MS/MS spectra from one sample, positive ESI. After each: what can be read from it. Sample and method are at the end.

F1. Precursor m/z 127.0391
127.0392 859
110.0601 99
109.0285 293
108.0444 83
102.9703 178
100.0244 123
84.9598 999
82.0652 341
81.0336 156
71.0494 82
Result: Ion formula probably C6H7O3+. This scan alone may not settle the call. Some main peaks are unassigned, so the spectrum may be mixed. Eluted at 3 s.

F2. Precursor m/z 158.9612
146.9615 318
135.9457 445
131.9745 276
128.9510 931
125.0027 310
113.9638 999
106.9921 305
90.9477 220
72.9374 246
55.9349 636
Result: Likely inorganic or metal-containing ion. Eluted at 3 s.

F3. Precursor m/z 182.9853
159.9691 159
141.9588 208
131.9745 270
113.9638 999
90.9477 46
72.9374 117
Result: Likely inorganic or metal-containing ion. Eluted at 4 s.

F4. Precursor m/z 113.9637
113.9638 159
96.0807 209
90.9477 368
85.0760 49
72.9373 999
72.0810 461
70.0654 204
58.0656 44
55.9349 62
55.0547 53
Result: No confident formula. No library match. Eluted at 4 s.

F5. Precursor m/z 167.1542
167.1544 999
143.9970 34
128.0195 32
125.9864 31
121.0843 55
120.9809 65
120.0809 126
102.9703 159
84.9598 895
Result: Ion formula probably C10H19N2+. May be an in-source fragment. Some main peaks are unassigned, so the spectrum may be mixed. Eluted at 4 s.

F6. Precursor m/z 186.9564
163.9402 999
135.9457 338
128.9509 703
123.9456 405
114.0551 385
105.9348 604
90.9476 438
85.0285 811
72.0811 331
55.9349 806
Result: Likely inorganic or metal-containing ion. Eluted at 5 s.

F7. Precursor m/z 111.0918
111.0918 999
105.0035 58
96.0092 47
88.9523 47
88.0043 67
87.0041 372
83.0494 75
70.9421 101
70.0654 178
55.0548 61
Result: Ion formula probably C6H11N2+. This spectrum alone may not be enough to confirm it. Eluted at 5 s.

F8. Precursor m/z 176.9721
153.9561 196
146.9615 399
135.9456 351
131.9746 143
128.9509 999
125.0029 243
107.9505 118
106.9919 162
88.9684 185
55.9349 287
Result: Likely inorganic or metal-containing ion. Eluted at 5 s.

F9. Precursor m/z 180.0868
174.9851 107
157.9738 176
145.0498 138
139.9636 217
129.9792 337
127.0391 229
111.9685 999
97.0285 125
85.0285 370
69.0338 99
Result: Ion formula probably C6H14NO5+. Some main peaks are unassigned, so the spectrum may be mixed. Eluted at 6 s.

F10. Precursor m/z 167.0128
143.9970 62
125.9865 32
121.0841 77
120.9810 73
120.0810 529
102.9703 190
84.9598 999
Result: Reads as calcium adduct ion (CaC5H7N2O2+). Eluted at 6 s.

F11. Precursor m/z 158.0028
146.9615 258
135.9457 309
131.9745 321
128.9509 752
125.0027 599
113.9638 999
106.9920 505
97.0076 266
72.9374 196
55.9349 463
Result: Likely inorganic or metal-containing ion. Eluted at 12 s.

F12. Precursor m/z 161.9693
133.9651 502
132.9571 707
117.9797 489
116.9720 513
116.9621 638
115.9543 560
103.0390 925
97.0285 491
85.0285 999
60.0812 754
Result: Precursor loses CO2 to 117.9797. No confident formula. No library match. Eluted at 13 s.

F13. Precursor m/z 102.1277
102.1278 999 C6H16N+ (precursor)
87.0441 14
74.0967 140 C4H12N+ (C2H4 lost)
72.0811 18 C4H10N+ (C2H6 lost)
60.0812 18 C3H10N+ (C3H6 lost)
60.0449 18
58.0656 52 C3H8N+ (C3H8 lost)
57.0704 12 C4H9+ (C2H7N lost)
56.9653 15
56.0500 15
Result: Ion C6H16N+, likely [M+H]+ of C6H15N; structure open. Likely class: Organonitrogen compounds. Eluted at 13 s.
Possible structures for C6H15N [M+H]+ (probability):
- Triethylamine, CCN(CC)CC (0.58)
- not listed (0.42)

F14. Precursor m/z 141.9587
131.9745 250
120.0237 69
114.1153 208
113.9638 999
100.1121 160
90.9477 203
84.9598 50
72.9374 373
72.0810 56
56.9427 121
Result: Likely inorganic or metal-containing ion. Eluted at 14 s.

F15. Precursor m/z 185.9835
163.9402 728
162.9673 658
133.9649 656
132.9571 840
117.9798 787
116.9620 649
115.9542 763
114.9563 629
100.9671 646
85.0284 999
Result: Likely inorganic or metal-containing ion. Eluted at 14 s.

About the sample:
Acquired on: Q Exactive
Run type: blank
Title: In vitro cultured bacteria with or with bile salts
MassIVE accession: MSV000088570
